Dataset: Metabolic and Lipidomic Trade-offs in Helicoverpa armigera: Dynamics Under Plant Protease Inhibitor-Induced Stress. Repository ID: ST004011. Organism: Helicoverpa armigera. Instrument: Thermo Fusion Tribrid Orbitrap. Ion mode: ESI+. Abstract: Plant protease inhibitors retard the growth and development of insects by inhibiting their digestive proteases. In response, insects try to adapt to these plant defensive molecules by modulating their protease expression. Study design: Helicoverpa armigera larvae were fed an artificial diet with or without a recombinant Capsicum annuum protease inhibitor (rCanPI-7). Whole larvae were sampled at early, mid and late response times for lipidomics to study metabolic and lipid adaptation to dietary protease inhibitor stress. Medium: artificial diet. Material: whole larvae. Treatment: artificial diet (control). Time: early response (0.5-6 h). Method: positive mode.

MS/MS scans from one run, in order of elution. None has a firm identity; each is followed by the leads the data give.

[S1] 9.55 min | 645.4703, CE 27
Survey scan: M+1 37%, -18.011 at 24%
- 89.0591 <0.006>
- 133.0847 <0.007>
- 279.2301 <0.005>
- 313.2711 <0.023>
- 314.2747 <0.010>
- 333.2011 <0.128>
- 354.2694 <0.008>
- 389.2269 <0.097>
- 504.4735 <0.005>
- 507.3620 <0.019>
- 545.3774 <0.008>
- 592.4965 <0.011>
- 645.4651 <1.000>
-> Tentative composition C37H66NaO7+.
Peak formulas, by exact mass: 279.2301 = C18H31O2+; 313.2711 = C19H37O3+; 333.2011 = C18H30NaO4+; 389.2269 = C21H34NaO5+; 507.3620 = C28H52NaO6+ loss of C9H14O; 545.3774 = C31H54NaO6+ loss of C6H12O; 645.4651 = precursor

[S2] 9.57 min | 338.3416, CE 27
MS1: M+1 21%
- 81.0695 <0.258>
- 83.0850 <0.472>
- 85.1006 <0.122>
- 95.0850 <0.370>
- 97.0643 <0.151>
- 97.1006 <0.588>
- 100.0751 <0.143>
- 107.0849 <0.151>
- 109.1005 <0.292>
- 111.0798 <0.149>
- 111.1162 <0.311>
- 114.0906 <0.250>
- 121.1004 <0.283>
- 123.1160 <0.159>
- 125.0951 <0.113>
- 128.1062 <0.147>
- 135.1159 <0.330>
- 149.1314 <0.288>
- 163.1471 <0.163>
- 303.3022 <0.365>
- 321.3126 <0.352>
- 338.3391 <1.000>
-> Ion C22H44NO+, likely [M+H]+ of C22H43NO; structure open. Class: Fatty Acyls.
Peak formulas, by exact mass: 81.0695 = C6H9+; 83.0850 = C6H11+; 85.1006 = C6H13+; 95.0850 = C7H11+; 97.0643 = C6H9O+; 97.1006 = C7H13+; 100.0751 = C5H10NO+; 107.0849 = C8H11+; 109.1005 = C8H13+; 111.0798 = C7H11O+; 111.1162 = C8H15+; 114.0906 = C6H12NO+; 121.1004 = C9H13+; 123.1160 = C9H15+; 125.0951 = C8H13O+; 128.1062 = C7H14NO+; 135.1159 = C10H15+; 149.1314 = C11H17+ loss of C11H27NO; 163.1471 = C12H19+ loss of C10H25NO; 303.3022 = C22H39+ loss of H2O + NH3; 321.3126 = C22H41O+ loss of NH3; 338.3391 = precursor

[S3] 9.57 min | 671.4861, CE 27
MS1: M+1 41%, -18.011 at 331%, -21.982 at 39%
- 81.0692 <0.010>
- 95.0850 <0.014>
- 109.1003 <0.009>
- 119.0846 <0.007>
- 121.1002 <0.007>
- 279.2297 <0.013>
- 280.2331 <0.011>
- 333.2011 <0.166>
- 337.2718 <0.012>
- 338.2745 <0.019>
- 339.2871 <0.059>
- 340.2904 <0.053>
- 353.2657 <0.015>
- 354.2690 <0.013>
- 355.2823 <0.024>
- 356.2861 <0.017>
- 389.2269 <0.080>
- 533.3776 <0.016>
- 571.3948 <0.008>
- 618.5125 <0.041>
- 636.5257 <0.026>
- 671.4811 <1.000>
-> Tentative composition C39H68NaO7+.
Peak formulas, by exact mass: 81.0692 = C6H9+; 95.0850 = C7H11+; 109.1003 = C8H13+; 119.0846 = C9H11+; 121.1002 = C9H13+; 279.2297 = C18H31O2+; 333.2011 = C18H30NaO4+; 337.2718 = C21H37O3+; 339.2871 = C21H39O3+; 353.2657 = C21H37O4+; 355.2823 = C21H39O4+; 389.2269 = C21H34NaO5+; 533.3776 = C30H54NaO6+ loss of C9H14O; 571.3948 = C33H56NaO6+ loss of C6H12O; 671.4811 = precursor

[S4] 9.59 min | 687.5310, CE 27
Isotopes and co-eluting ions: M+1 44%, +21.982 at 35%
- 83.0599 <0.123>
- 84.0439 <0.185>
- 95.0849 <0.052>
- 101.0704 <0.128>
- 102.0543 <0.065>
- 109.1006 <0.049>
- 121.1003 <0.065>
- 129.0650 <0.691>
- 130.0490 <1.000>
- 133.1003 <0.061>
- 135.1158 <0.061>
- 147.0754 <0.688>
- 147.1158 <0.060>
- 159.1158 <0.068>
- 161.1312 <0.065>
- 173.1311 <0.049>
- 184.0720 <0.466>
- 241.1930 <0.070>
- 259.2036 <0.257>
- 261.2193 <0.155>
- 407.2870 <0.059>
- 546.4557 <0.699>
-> Fragments with one fitting formula: 161.1312 C12H17+, 159.1158 C12H15+, 147.1158 C11H15+, 147.0754 C5H11N2O3+, 135.1158 C10H15+, 133.1003 C10H13+, 130.0490 C5H8NO3+, 129.0650 C5H9N2O2+, 121.1003 C9H13+, 102.0543 C4H8NO2+, 101.0704 C4H9N2O+, 95.0849 C7H11+, 84.0439 C4H6NO+, 83.0599 C4H7N2+. Commonly read as 84.0439 (glutamate or glutamine fragment), though other structures fit.

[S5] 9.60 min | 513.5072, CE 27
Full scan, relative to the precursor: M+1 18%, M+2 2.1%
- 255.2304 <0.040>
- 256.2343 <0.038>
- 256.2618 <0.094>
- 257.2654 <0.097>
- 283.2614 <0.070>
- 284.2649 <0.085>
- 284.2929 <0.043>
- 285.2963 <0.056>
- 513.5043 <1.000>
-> Composition C32H66NO3+; not identified further. The selected precursor is its M+1 isotope peak.

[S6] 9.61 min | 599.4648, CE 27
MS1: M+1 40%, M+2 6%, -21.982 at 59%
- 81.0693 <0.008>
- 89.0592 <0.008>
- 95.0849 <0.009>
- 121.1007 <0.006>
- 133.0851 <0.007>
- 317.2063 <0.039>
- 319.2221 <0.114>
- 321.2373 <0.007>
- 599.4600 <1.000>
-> Tentative composition C36H64NaO5+. This ion alone may not settle the call.
Peak formulas, by exact mass: 81.0693 = C6H9+; 95.0849 = C7H11+; 121.1007 = C9H13+; 317.2063 = C18H30NaO3+; 319.2221 = C18H32NaO3+; 321.2373 = C18H34NaO3+; 599.4600 = precursor

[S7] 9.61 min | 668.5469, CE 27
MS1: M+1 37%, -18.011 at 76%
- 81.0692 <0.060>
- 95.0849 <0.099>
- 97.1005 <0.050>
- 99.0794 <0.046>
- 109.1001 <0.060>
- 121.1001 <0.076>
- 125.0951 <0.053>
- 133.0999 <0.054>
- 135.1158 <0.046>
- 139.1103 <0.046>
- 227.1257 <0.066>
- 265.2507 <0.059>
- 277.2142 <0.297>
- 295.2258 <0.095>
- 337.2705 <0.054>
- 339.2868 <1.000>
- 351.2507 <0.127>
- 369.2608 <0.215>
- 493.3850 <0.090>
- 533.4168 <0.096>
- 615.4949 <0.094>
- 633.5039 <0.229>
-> Tentative composition C39H74NO7+.
Peak formulas, by exact mass: 81.0692 = C6H9+; 95.0849 = C7H11+; 97.1005 = C7H13+; 99.0794 = C6H11O+; 109.1001 = C8H13+; 121.1001 = C9H13+; 125.0951 = C8H13O+; 133.0999 = C10H13+; 135.1158 = C10H15+; 139.1103 = C9H15O+; 227.1257 = C12H19O4+; 265.2507 = C18H33O+; 277.2142 = C18H29O2+; 295.2258 = C18H31O3+; 337.2705 = C21H37O3+; 339.2868 = C21H39O3+; 351.2507 = C21H35O4+; 369.2608 = C21H37O5+; 493.3850 = C30H53O5+ loss of C9H21NO2; 615.4949 = C39H67O5+ loss of 2 H2O + NH3; 633.5039 = C39H69O6+ loss of H2O + NH3

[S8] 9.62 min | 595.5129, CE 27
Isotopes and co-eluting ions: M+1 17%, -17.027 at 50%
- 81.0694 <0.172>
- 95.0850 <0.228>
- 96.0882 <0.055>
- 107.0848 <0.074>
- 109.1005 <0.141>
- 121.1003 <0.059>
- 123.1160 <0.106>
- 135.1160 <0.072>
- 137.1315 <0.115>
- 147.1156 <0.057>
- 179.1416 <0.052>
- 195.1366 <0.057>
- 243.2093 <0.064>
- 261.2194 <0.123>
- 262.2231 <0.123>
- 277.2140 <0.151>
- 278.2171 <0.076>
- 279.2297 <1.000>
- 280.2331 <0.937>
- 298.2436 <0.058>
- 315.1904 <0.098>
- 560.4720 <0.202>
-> Ion C36H68NO5+, likely [M+NH4]+ of C36H64O5; structure open. The selected precursor is its M+1 isotope peak.

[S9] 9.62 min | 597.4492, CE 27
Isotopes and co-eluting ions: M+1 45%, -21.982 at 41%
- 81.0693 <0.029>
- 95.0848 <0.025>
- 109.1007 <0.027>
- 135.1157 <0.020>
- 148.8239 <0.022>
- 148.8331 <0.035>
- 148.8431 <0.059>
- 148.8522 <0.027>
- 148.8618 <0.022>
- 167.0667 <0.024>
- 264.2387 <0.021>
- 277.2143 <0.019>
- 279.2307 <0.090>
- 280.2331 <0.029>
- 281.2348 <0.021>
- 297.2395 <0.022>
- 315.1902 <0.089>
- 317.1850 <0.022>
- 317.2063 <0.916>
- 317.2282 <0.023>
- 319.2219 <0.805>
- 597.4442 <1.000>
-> Ion C36H62NaO5+, likely [M+Na]+ of C36H62O5; structure open. This ion alone may not settle the call.
Peak formulas, by exact mass: 279.2307 = C18H31O2+; 315.1902 = C18H28NaO3+; 317.2063 = C18H30NaO3+; 319.2219 = C18H32NaO3+; 597.4442 = precursor

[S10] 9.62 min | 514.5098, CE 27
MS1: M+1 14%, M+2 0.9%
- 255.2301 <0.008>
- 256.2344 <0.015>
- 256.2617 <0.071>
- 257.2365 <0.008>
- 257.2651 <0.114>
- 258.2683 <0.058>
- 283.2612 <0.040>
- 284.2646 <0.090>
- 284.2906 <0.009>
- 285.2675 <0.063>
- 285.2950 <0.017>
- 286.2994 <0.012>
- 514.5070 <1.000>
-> Tentative composition C32H66NO3+. The selected precursor is its M+2 isotope peak.

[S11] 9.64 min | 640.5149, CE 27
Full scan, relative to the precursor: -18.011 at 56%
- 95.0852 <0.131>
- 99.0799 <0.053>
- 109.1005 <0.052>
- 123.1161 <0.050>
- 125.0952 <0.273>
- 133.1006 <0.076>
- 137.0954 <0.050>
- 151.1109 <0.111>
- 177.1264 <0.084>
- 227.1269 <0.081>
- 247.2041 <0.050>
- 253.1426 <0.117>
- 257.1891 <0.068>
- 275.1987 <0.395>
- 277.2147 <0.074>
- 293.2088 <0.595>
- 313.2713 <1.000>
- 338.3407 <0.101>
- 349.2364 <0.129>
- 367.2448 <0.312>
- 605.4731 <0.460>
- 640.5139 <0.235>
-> Tentative composition C37H70NO7+.
Peak formulas, by exact mass: 95.0852 = C7H11+; 99.0799 = C6H11O+; 109.1005 = C8H13+; 123.1161 = C9H15+; 125.0952 = C8H13O+; 133.1006 = C10H13+; 137.0954 = C9H13O+; 151.1109 = C10H15O+; 177.1264 = C12H17O+; 227.1269 = C12H19O4+; 247.2041 = C17H27O+; 253.1426 = C14H21O4+; 257.1891 = C18H25O+; 275.1987 = C18H27O2+; 277.2147 = C18H29O2+; 293.2088 = C18H29O3+; 313.2713 = C19H37O3+; 338.3407 = C22H44NO+; 349.2364 = C21H33O4+; 367.2448 = C21H35O5+; 605.4731 = C37H65O6+ loss of H2O + NH3; 640.5139 = precursor

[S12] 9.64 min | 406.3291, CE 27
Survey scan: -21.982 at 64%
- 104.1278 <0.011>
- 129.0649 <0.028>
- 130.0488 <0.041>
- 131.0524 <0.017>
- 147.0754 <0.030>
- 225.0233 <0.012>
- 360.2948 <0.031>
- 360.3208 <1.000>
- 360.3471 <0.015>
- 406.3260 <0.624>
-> Composition C23H45NNaO3+; not identified further. A better scan would help confirm this.
Possible structures for C23H45NO3 [M+Na]+ (probability): Serinolamide A, CCCCCCCCCCCCCC=CCCC(=O)N(C)C(CO)COC 0.21; 11-(dodecanoylamino)undecanoic acid, CCCCCCCCCCCC(=O)NCCCCCCCCCCC(=O)O 0.03; none of these 0.76
Peak formulas, by exact mass: 130.0488 = C5H8NO3+; 360.3208 = C22H43NNaO+ loss of CH2O2; 406.3260 = precursor

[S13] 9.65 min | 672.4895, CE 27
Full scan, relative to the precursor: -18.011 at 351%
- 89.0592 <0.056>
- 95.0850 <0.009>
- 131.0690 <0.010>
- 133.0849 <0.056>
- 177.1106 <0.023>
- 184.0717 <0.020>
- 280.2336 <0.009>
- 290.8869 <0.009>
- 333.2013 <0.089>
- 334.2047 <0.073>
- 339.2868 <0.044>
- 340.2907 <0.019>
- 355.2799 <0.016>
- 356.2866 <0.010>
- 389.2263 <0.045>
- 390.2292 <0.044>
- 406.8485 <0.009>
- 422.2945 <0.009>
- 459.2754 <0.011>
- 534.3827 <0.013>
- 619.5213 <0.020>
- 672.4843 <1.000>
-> Tentative composition C33H70NO12+. The call may need more than this one scan.

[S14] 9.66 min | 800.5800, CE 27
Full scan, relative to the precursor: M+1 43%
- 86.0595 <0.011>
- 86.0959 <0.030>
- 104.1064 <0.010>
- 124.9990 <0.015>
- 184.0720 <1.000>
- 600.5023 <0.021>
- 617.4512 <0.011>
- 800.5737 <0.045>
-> Tentative composition C44H83NO9P+. Class: Glycerophospholipids.
Peak formulas, by exact mass: 184.0720 = C5H15NO4P+; 800.5737 = precursor

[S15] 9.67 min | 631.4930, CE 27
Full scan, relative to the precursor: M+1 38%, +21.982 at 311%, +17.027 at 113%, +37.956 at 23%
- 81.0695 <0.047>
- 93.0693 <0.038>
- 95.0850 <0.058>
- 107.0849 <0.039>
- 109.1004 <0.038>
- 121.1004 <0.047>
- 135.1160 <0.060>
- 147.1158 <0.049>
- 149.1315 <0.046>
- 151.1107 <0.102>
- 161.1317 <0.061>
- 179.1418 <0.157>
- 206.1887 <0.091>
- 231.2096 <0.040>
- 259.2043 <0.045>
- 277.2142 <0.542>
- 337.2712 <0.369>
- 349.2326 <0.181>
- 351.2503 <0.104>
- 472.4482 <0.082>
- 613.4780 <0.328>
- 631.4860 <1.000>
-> Tentative composition C39H67O6+.
Peak formulas, by exact mass: 81.0695 = C6H9+; 93.0693 = C7H9+; 95.0850 = C7H11+; 107.0849 = C8H11+; 109.1004 = C8H13+; 121.1004 = C9H13+; 135.1160 = C10H15+; 147.1158 = C11H15+; 149.1315 = C11H17+; 151.1107 = C10H15O+; 161.1317 = C12H17+; 179.1418 = C12H19O+; 231.2096 = C17H27+; 259.2043 = C18H27O+; 277.2142 = C18H29O2+; 337.2712 = C21H37O3+; 351.2503 = C21H35O4+; 613.4780 = C39H65O5+ loss of H2O; 631.4860 = precursor

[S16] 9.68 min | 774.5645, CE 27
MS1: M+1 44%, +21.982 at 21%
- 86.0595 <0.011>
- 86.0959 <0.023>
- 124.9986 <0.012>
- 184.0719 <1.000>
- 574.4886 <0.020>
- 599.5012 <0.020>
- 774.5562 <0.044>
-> Likely the lipid PC 34:2;O (C42H80NO9P, [M+H]+).
Peak formulas, by exact mass: 184.0719 = C5H15NO4P+; 774.5562 = precursor

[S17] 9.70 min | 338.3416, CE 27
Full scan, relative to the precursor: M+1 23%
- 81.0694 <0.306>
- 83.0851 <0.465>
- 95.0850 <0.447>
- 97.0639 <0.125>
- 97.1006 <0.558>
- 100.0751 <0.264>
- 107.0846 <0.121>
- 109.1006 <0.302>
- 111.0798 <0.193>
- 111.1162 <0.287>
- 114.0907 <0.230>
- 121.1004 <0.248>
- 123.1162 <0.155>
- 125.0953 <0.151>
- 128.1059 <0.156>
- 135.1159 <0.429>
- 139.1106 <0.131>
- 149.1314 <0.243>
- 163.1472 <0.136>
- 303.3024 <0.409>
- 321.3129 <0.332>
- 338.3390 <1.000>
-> Ion C22H44NO+, likely [M+H]+ of C22H43NO; structure open. Class: Fatty Acyls.
Peak formulas, by exact mass: 81.0694 = C6H9+; 83.0851 = C6H11+; 95.0850 = C7H11+; 97.0639 = C6H9O+; 97.1006 = C7H13+; 100.0751 = C5H10NO+; 107.0846 = C8H11+; 109.1006 = C8H13+; 111.0798 = C7H11O+; 111.1162 = C8H15+; 114.0907 = C6H12NO+; 121.1004 = C9H13+; 123.1162 = C9H15+; 125.0953 = C8H13O+; 128.1059 = C7H14NO+; 135.1159 = C10H15+; 139.1106 = C9H15O+ loss of C13H29N; 149.1314 = C11H17+ loss of C11H27NO; 163.1472 = C12H19+ loss of C10H25NO; 303.3024 = C22H39+ loss of H2O + NH3; 321.3129 = C22H41O+ loss of NH3; 338.3390 = precursor

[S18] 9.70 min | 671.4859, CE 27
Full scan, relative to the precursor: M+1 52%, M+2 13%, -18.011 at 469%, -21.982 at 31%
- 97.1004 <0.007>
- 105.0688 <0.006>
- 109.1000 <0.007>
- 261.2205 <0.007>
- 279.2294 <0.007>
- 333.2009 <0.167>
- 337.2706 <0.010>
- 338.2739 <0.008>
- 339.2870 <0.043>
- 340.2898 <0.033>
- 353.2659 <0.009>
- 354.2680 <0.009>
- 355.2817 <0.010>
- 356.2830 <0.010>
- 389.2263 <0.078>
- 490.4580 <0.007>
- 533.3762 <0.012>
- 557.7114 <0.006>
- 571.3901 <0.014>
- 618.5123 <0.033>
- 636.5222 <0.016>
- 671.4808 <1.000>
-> Tentative composition C39H68NaO7+.
Peak formulas, by exact mass: 97.1004 = C7H13+; 261.2205 = C18H29O+; 279.2294 = C18H31O2+; 333.2009 = C18H30NaO4+; 339.2870 = C21H39O3+; 353.2659 = C21H37O4+; 355.2817 = C21H39O4+; 389.2263 = C21H34NaO5+; 533.3762 = C30H54NaO6+ loss of C9H14O; 671.4808 = precursor

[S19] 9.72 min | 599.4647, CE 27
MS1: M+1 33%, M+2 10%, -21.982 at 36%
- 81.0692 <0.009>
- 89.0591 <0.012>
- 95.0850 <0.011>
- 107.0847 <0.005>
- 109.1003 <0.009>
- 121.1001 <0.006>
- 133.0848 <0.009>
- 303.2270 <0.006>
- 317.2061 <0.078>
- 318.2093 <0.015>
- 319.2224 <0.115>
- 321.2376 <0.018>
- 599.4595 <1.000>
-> Tentative composition C36H64NaO5+. This ion alone may not settle the call.
Peak formulas, by exact mass: 81.0692 = C6H9+; 95.0850 = C7H11+; 107.0847 = C8H11+; 109.1003 = C8H13+; 121.1001 = C9H13+; 303.2270 = C18H32NaO2+; 317.2061 = C18H30NaO3+; 319.2224 = C18H32NaO3+; 321.2376 = C18H34NaO3+; 599.4595 = precursor

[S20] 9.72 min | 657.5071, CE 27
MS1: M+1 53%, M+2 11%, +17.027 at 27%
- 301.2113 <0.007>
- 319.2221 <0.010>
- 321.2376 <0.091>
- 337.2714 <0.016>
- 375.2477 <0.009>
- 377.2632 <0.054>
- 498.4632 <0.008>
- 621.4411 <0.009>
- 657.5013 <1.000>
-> Ion C39H70NaO6+, likely [M+Na]+ of C39H70O6; structure open.
Peak formulas, by exact mass: 301.2113 = C18H30NaO2+; 319.2221 = C18H32NaO3+; 321.2376 = C18H34NaO3+; 337.2714 = C21H37O3+; 375.2477 = C21H36NaO4+; 377.2632 = C21H38NaO4+; 657.5013 = precursor

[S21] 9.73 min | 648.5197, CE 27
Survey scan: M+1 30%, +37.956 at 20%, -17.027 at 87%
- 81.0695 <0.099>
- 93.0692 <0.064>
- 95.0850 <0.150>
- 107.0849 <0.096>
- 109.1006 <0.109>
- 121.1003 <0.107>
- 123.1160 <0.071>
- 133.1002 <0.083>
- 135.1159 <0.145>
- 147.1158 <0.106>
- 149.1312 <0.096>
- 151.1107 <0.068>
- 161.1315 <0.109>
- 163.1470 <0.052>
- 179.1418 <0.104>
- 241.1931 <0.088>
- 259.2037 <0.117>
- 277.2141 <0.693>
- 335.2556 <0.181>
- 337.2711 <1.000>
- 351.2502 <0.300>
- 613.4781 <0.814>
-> Tentative composition C39H70NO6+.
Peak formulas, by exact mass: 81.0695 = C6H9+; 93.0692 = C7H9+; 95.0850 = C7H11+; 107.0849 = C8H11+; 109.1006 = C8H13+; 121.1003 = C9H13+; 123.1160 = C9H15+; 133.1002 = C10H13+; 135.1159 = C10H15+; 147.1158 = C11H15+; 149.1312 = C11H17+; 151.1107 = C10H15O+; 161.1315 = C12H17+; 163.1470 = C12H19+; 179.1418 = C12H19O+; 241.1931 = C18H25+; 259.2037 = C18H27O+; 277.2141 = C18H29O2+; 335.2556 = C21H35O3+; 337.2711 = C21H37O3+; 351.2502 = C21H35O4+; 613.4781 = C39H65O5+ loss of H2O + NH3

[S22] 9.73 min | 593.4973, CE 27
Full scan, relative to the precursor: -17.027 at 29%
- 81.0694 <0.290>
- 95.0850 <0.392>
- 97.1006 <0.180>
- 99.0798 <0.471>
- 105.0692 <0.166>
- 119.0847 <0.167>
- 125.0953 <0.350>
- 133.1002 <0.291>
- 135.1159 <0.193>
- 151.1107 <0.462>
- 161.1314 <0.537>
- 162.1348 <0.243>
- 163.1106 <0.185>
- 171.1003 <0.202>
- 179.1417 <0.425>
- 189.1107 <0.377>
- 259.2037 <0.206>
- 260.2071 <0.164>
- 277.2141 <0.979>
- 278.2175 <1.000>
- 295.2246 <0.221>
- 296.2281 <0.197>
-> Tentative composition C36H66NO5+. The selected precursor is its M+1 isotope peak.
